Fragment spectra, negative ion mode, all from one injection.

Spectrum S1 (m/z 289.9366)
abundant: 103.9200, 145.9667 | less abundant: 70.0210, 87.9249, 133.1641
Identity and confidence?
Reads as inorganic or metal-containing ion. Estimated probability 0.65.

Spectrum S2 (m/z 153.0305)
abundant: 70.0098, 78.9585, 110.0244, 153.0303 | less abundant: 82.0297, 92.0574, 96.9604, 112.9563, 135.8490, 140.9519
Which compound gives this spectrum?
Likely formula C6H6N2O3 ([M-H]-, ion C6H5N2O3-). Some main peaks are unassigned, so the spectrum may be mixed.

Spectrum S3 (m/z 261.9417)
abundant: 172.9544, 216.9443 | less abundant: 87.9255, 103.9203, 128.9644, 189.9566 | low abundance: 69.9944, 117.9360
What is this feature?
Reads as inorganic or metal-containing ion. Estimated probability 0.80.

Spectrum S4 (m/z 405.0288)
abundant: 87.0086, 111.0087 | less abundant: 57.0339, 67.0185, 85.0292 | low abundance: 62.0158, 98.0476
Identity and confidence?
Formula candidates: C18H13O9S-, score 0.89. Top candidate: [M-H]- of C18H14O9S. If C18H13O9S-: fragments: 111.0087 C5H3O3-, 87.0086 C3H3O3-, 85.0292 C4H5O2-, 67.0185 C4H3O-, 57.0339 C3H5O-. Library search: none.

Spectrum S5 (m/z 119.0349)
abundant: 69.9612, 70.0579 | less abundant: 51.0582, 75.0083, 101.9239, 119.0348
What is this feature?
The ion is C4H7O4-.

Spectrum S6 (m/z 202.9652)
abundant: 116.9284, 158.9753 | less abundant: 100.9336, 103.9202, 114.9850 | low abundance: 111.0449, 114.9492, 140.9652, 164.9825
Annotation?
Reads as inorganic or metal-containing ion. Estimated probability 0.80.

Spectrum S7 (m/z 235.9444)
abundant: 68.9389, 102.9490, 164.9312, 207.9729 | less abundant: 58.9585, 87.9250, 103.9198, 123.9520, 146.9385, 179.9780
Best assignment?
Reads as inorganic or metal-containing ion. Estimated probability 0.65.

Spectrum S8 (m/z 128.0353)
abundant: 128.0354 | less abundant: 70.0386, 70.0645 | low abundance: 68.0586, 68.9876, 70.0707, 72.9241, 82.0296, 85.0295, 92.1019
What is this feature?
Likely formula C5H7NO3 ([M-H]-, ion C5H6NO3-).

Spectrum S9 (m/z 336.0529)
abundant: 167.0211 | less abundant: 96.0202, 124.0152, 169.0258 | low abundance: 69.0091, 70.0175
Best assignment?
Formula: undetermined. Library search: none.

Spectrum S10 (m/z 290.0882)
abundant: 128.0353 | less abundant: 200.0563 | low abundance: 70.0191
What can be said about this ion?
Likely formula C11H17NO8 ([M-H]-, ion C11H16NO8-). Estimated probability 0.98.
Peak assignments: 128.0353 C5H6NO3-; 200.0563 C8H10NO5-
Candidates for C11H17NO8 [M-H]-, with the chance of each: N-Fructosyl pyroglutamate, O=C(O)C1CCC(=O)N1CC1(O)OC(CO)C(O)C1O: 30%; O=C(O)C1CCC(=O)N1CC1(O)OCC(O)C(O)C1O: 17%; O=C(CN1C(=O)CCC1C(=O)O)C(O)C(O)C(O)CO: 5%; other: 48%

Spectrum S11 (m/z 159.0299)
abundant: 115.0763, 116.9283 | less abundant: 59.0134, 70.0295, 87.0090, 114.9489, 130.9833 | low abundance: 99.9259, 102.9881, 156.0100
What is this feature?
Likely formula C6H8O5 ([M-H]-, ion C6H7O5-). Some main peaks are unassigned, so the spectrum may be mixed.

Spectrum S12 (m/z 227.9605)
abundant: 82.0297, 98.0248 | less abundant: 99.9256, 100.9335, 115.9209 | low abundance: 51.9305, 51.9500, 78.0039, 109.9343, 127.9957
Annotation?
Formula: undetermined. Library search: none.

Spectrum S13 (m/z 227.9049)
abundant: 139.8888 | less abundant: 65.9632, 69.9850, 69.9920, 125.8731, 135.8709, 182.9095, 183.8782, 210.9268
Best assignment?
Reads as inorganic or metal-containing ion. Estimated probability 0.65.

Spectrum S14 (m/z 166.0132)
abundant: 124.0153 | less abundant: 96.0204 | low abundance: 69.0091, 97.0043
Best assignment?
Formula: undetermined. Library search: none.

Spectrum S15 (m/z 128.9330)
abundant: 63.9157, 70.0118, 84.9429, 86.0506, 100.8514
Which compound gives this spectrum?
Reads as inorganic or metal-containing ion. Estimated probability 0.65.

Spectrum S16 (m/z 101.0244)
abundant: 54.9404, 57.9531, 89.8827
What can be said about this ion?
The ion is C4H5O3-.

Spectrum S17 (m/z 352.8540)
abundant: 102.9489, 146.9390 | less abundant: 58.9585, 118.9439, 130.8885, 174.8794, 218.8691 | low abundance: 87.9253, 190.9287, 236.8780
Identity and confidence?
Reads as inorganic or metal-containing ion. Estimated probability 0.80.

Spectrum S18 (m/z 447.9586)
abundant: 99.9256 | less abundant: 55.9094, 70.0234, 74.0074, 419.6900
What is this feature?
Reads as inorganic or metal-containing ion. Estimated probability 0.65.

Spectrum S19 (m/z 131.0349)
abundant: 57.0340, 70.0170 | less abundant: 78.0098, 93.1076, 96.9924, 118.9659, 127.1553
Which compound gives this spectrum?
Ion formula probably C5H7O4-. Some main peaks are unassigned, so the spectrum may be mixed.

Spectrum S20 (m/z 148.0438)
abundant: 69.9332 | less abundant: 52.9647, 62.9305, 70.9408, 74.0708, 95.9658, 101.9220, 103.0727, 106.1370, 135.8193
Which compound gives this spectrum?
Ion formula probably C5H10NO2S-. Some main peaks are unassigned, so the spectrum may be mixed.

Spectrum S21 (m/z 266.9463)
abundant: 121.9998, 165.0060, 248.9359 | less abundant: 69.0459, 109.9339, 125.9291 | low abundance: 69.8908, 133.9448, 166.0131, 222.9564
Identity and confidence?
Neutral losses: H2O to 248.9359. Formula: undetermined. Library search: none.

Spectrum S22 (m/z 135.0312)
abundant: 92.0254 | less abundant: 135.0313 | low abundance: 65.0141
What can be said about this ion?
Neutral losses: HNCO to 92.0254. Formula candidates: C5H3N4O-, score 0.88. Top candidate: [M-H]- of C5H4N4O. If C5H3N4O-: fragment formulas: 92.0254 C4H2N3-, 65.0141 C3HN2-. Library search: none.

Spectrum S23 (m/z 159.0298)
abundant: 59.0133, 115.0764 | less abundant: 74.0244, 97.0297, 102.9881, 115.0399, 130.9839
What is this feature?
Tentatively 2-oxoadipate, O=C(O)CCCC(=O)C(=O)O (C6H8O5, [M-H]-). Some main peaks are unassigned, so the spectrum may be mixed.

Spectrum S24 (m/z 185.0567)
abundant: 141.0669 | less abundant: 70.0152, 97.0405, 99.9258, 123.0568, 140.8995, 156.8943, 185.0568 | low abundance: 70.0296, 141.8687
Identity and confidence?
Neutral losses: CO2 to 141.0669. Formula candidates: C7H9N2O4-, score 0.55. Top candidate: [M-H]- of C7H10N2O4. If C7H9N2O4-: assigned ions: 141.0669 C6H9N2O2-, 123.0568 C6H7N2O-, 97.0405 C4H5N2O-, 70.0296 C3H4NO-. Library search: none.

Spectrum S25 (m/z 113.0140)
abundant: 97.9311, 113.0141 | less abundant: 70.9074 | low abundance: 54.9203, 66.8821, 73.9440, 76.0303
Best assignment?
Reads as inorganic or metal-containing ion. Estimated probability 0.65.

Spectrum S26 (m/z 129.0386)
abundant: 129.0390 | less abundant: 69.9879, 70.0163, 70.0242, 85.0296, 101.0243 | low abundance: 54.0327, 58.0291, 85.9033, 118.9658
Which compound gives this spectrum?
Formula: undetermined. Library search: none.

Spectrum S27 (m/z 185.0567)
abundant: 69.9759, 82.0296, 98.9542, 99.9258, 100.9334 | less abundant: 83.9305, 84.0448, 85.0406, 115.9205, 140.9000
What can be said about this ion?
Ion formula probably C7H9N2O4-. Some main peaks are unassigned, so the spectrum may be mixed.

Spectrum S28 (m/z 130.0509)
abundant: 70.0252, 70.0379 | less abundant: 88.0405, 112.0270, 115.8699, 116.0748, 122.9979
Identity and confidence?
Likely formula C5H9NO3 ([M-H]-, ion C5H8NO3-). Some main peaks are unassigned, so the spectrum may be mixed.

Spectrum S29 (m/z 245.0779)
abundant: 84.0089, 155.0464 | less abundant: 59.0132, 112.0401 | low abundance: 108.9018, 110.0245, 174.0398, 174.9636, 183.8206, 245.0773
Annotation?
Likely 5,6-Dihydrouridine, O=C1CCN(C2OC(CO)C(O)C2O)C(=O)N1 (C9H14N2O6, [M-H]-). Estimated probability 0.76.
Peak assignments: 59.0132 C2H3O2-; 84.0089 C3H2NO2-; 110.0245 C5H4NO2-; 112.0401 C5H6NO2-; 155.0464 C6H7N2O3-; 174.0398 C6H8NO5-; 245.0773 precursor
Candidates for C9H14N2O6 [M-H]-, with the chance of each: 5,6-Dihydrouridine, O=C1CCN(C2OC(CO)C(O)C2O)C(=O)N1: 76%; O=C1CCNC(=O)N1C1OC(CO)C(O)C1O: 5%; NCc1cc(=O)n(C2OC(CO)C(O)C2O)o1 (in silico): 3%; other: 16%

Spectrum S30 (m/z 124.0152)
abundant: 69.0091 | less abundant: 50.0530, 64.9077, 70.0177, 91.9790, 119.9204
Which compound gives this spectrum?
Ion formula probably C4H2N3O2-. Estimated probability 0.90.
Peak assignments: 69.0091 C2HN2O-

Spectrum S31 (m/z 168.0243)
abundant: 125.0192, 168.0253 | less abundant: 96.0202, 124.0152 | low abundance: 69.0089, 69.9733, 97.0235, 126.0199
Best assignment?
Neutral losses: HNCO to 125.0192. Formula: undetermined. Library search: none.

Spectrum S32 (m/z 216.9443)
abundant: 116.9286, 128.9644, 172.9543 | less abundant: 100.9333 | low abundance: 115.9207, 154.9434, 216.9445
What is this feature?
Reads as inorganic or metal-containing ion. Estimated probability 0.80.

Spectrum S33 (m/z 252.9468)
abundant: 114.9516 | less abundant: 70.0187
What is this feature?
Reads as inorganic or metal-containing ion. Estimated probability 0.65.

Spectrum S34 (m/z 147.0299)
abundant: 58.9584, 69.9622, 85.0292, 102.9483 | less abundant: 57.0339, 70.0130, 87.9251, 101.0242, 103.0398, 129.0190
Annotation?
The ion is C5H7O5-. Some main peaks are unassigned, so the spectrum may be mixed.
